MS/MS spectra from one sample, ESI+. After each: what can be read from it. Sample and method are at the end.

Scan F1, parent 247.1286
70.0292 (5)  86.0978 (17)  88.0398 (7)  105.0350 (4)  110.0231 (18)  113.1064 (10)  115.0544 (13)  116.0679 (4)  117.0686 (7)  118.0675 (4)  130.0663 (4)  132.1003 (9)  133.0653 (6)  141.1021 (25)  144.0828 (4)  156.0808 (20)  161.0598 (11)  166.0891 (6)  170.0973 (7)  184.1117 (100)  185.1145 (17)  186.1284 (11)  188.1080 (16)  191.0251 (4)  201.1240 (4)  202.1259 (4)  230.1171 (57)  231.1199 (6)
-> Ion formula C10H19N2O5+; adduct and structure open. This scan alone may not settle the call. Some main peaks are unassigned, so the spectrum may be mixed. RT = 45 s

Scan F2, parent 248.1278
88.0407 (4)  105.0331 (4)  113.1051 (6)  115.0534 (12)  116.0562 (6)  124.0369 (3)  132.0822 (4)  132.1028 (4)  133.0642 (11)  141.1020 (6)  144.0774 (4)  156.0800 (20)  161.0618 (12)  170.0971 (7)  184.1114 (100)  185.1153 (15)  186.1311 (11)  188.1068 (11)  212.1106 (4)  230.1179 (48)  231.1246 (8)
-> Losses from the precursor: H2O to 230.1179, C2H4O2 to 188.1068, CH2O2 + H2O to 184.1114. By mass alone: 170.0971 C12H12N+. No formula scored well. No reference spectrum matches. RT = 47 s

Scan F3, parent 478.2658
70.0660 (14) [C4H8N+]  110.0699 (5)  116.0712 (7) [C5H10NO2+]  126.0539 (18) [C4H6N4O+•]  141.1031 (55) [C7H13N2O+]  156.0751 (4)  167.1171 (7)  169.0969 (46) [C8H13N2O2+]  195.0899 (5)  195.1125 (21) [C10H15N2O2+]  213.0878 (4) [C9H13N2O4+]  213.1238 (100) [C10H17N2O3+]  214.1280 (11)  238.1580 (5)  266.1497 (28) [C13H20N3O3+]  310.1751 (80)  311.1760 (14)  312.1812 (5)  407.2301 (26) [C20H31N4O5+ (C3H5NO lost)]  408.2364 (11)  478.2683 (6) [precursor]
-> Likely CC(N)C(=O)N1CCCC1C(=O)N1CCCC1C(=O)N1CCCC1C(=O)N1CCCC1C(=O)O or a close isomer (C23H35N5O6, [M+H]+). Likely class: Polypeptides. Confidence 0.74. RT = 55 s.
Ranked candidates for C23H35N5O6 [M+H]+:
  CC(N)C(=O)N1CCCC1C(=O)N1CCCC1C(=O)N1CCCC1C(=O)N1CCCC1C(=O)O: 0.74
  something else: 0.26

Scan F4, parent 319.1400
110.0713 (21) [C5H8N3+]  111.0555 (3)  122.0601 (100) [C7H8NO+]  123.0645 (9)  156.0758 (19)  160.0856 (11)  164.0720 (7)  172.0869 (12) [C10H10N3+]  210.0863 (3)  214.0975 (16) [C12H12N3O+]  215.0968 (3)  231.1239 (58) [C12H15N4O+ (C3H4O3 lost)]  232.1309 (4)  277.1277 (16)
-> C15H19N4O4+; most likely C15H18N4O4 as [M+H]+. No structure assigned. Likely class: Carboxylic acids and derivatives. Confidence 0.89. RT = 91 s.
Ranked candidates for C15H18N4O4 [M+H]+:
  CC(=O)c1cccn1CCC(=O)NC(Cc1cnc[nH]1)C(=O)O (in silico): 0.17
  something else: 0.83

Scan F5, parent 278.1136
113.0590 (11) [C6H9O2+]  114.0667 (100) [C4H8N3O+]  130.0635 (4)  132.0819 (6) [C9H10N+]  144.0801 (8) [C10H10N+]  146.0612 (29) [C9H8NO+]  147.0639 (4)  159.0891 (4)  188.0712 (42) [C11H10NO2+ (C2H6N2O2 lost)]  189.0733 (5)  205.0992 (5)
-> Tentative composition C13H16N3O4+. Another ion of the same compound would help confirm this. Confidence 0.77. RT = 107 s

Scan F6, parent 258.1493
107.0499 (10) [C7H7O+]  115.0555 (5)  117.0700 (16) [C9H9+]  131.0011 (4)  131.0495 (8) [C9H7O+]  145.0658 (27) [C10H9O+]  146.0680 (4)  149.0129 (7)  151.1003 (6)  152.1058 (6)  155.0604 (28)  173.0598 (100) [C11H9O2+ (C5H11N lost)]  174.0625 (10)  258.1511 (12) [precursor]
-> Tentative composition C16H20NO2+. This scan alone may not settle the call. Confidence 0.86. RT = 315 s

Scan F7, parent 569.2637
296.1261 (100) [C16H19NNaO3+]  297.1296 (15)  314.1359 (19) [C16H21NNaO4+]
-> Tentative composition C32H38N2NaO6+. Confidence 0.81. RT = 353 s

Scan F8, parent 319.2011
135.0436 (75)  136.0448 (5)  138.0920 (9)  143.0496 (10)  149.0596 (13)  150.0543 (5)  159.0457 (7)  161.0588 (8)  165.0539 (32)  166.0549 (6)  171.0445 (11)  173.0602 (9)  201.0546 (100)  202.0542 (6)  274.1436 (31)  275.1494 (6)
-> Losses from the precursor: C2H7N to 274.1436. By mass alone: 138.0920 C8H12NO+. No formula scored well. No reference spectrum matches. RT = 357 s

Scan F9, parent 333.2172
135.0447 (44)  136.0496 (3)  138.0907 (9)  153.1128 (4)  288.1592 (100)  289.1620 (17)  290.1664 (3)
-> Losses from the precursor: C2H7N to 288.1592. Tentative formulas, best first: C19H29N2O3+ 0.66. The first would be C19H28N2O3 as [M+H]+. If C19H29N2O3+: fragment formulas: 288.1592 C17H22NO3+, 138.0907 C8H12NO+, 135.0447 C8H7O2+. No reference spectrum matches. RT = 360 s

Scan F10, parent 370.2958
58.9660 (5)  81.0702 (5) [C6H9+]  85.0295 (100) [C4H5O2+]  109.1025 (5)  121.1055 (5)  135.1178 (5) [C10H15+]  144.1023 (26) [C7H14NO2+]  191.1783 (11)  209.1926 (5)  241.1456 (4)  311.2191 (14)  370.2964 (89) [precursor]
-> A weak lead: CAR 14:1, C21H40NO4, [M]+. This scan alone may not settle the call. Confidence 0.54. RT = 385 s

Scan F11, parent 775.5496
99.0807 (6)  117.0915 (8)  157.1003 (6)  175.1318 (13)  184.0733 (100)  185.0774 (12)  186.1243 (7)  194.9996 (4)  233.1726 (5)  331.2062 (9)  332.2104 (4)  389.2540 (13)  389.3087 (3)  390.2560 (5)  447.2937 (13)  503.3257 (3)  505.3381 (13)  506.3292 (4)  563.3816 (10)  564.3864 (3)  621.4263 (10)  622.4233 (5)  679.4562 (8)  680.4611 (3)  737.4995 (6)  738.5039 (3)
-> By mass alone: 117.0915 C6H13O2+, 99.0807 C6H11O+. No formula scored well. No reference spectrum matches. RT = 608 s

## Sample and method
Source given for the study: food metagenome
Mass spectrometer: maXis
Sample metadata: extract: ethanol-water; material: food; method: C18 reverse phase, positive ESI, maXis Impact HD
Study: GFOP - Food - Plate1-26;28
Tags: Food, Global FoodOmics, GFOP, Beverage
MassIVE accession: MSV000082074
